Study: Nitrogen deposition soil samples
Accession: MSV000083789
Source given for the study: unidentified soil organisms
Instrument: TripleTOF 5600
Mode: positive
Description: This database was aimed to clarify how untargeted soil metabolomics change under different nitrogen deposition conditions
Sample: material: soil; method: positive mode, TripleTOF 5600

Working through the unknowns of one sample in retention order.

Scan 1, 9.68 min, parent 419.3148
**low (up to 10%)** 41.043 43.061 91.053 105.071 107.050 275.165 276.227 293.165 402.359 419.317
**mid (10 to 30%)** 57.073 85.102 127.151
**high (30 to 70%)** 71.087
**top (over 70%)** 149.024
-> Ion C26H43O4+, likely [M+H]+ of C26H42O4; structure open. This scan alone may not settle the call.
Fragment ions: 85.102 = C6H13+; 107.050 = C7H7O+; 149.024 = C8H5O3+; 275.165 = C17H23O3+; 419.317 = C26H43O4+ precursor
Structure candidates for C26H42O4 [M+H]+, most likely first: Diisononyl phthalate, CC(C)CCCCCCOC(=O)c1ccccc1C(=O)OCCCCCCC(C)C, p=23%; Bis(3,5,5-trimethylhexyl) phthalate, CC(CCOC(=O)c1ccccc1C(=O)OCCC(C)CC(C)(C)C)CC(C)(C)C, p=7%; Octyl decyl phthalate, CCCCCCCCCCOC(=O)c1ccccc1C(=O)OCCCCCCCC, p=3%; not listed, p=67%

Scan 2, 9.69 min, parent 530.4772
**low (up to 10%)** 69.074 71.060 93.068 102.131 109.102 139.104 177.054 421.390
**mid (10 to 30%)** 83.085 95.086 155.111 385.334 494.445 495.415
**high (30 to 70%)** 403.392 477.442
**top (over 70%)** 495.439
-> Ion formula probably C31H64NO5+. This scan alone may not settle the call.
Fragment ions: 83.085 = C6H11+; 95.086 = C7H11+; 109.102 = C8H13+; 385.334 = C23H45O4+; 403.392 = C28H51O+; 495.439 = C31H59O4+

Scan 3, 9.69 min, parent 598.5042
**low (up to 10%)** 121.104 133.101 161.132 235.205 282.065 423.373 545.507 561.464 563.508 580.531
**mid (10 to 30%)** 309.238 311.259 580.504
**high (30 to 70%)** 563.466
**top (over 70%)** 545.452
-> Ion formula probably C35H68NO6+. This scan alone may not settle the call.

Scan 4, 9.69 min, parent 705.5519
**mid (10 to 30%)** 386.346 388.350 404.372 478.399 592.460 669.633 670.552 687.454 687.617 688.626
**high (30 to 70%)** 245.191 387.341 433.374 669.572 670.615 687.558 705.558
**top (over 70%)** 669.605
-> Precursor loses HCl to 669.572.

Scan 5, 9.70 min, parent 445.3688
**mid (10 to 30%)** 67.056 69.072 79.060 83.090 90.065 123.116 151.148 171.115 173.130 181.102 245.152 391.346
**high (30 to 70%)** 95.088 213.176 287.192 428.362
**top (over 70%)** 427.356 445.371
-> Ion formula probably C29H49O3+.

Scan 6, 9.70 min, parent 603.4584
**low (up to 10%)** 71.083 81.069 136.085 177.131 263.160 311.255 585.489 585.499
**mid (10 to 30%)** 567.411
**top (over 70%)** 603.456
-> Composition C35H64NaO6+; not identified further. Another ion of the same compound would help confirm this.

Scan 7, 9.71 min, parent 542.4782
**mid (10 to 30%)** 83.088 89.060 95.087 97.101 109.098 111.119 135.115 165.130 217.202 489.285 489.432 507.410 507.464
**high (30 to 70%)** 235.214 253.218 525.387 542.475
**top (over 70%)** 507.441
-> Ion formula probably C32H64NO5+.

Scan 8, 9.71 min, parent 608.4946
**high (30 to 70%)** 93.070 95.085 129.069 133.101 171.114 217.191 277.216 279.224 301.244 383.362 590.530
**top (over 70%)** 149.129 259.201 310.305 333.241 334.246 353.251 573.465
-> Small ions: 93.070 C7H9+.

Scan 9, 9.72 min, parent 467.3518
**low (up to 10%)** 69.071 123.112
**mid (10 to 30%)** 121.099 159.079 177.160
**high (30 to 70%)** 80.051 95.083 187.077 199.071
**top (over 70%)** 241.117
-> Ion formula probably C29H48NaO3+. Another ion of the same compound would help confirm this.

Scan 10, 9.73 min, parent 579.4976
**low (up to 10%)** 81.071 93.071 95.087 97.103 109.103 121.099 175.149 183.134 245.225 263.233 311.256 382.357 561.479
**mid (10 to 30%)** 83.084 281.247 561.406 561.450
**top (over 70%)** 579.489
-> Small ions: 109.103 C8H13+, 97.103 C7H13+, 95.087 C7H11+, 93.071 C7H9+, 81.071 C6H9+.

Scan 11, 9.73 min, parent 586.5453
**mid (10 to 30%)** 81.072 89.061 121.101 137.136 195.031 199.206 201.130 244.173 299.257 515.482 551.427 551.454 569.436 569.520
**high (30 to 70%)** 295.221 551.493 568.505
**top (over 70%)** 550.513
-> Precursor loses NH3 to 569.520. Small ions: 89.061 C4H9O2+. Possible markers: 89.061 (polyethylene glycol unit).

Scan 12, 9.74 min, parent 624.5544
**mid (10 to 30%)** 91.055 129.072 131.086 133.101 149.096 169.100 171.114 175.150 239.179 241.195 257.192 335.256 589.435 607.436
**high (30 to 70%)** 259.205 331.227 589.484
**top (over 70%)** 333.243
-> Small ions: 91.055 C7H7+. Possible markers: 91.055 (benzyl or tropylium).

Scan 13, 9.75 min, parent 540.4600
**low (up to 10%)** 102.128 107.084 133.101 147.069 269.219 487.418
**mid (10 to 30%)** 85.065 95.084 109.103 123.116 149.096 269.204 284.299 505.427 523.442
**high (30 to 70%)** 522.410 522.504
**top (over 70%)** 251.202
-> Composition C32H62NO5+; not identified further. This scan alone may not settle the call.
Fragment ions: 85.065 = C5H9O+; 102.128 = C6H16N+; 109.103 = C8H13+; 123.116 = C9H15+; 133.101 = C10H13+; 149.096 = C10H13O+; 251.202 = C16H27O2+; 487.418 = C32H55O3+; 505.427 = C32H57O4+; 523.442 = C32H59O5+

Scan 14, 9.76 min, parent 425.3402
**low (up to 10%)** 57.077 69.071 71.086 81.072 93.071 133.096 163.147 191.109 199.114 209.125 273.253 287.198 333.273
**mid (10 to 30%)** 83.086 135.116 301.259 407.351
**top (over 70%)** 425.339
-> Composition C29H45O2+; not identified further. This scan alone may not settle the call.
Fragment ions: 69.071 = C5H9+; 71.086 = C5H11+; 81.072 = C6H9+; 83.086 = C6H11+; 93.071 = C7H9+; 135.116 = C10H15+; 163.147 = C12H19+; 191.109 = C12H15O2+; 199.114 = C14H15O+; 425.339 = C29H45O2+ precursor

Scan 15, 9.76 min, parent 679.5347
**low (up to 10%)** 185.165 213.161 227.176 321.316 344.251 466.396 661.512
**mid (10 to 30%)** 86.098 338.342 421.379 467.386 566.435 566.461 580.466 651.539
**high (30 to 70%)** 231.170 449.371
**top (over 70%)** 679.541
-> Ion C38H71N4O6+, likely [M+H]+ of C38H70N4O6; structure open.
Fragment ions: 86.098 = C5H12N+; 185.165 = C10H21N2O+; 213.161 = C11H21N2O2+; 227.176 = C12H23N2O2+; 231.170 = C11H23N2O3+; 321.316 = C22H41O+; 338.342 = C22H44NO+; 566.435 = C35H56N3O3+; 566.461 = C37H60NO3+; 580.466 = C33H62N3O5+; 651.539 = C37H71N4O5+; 679.541 = C38H71N4O6+ precursor
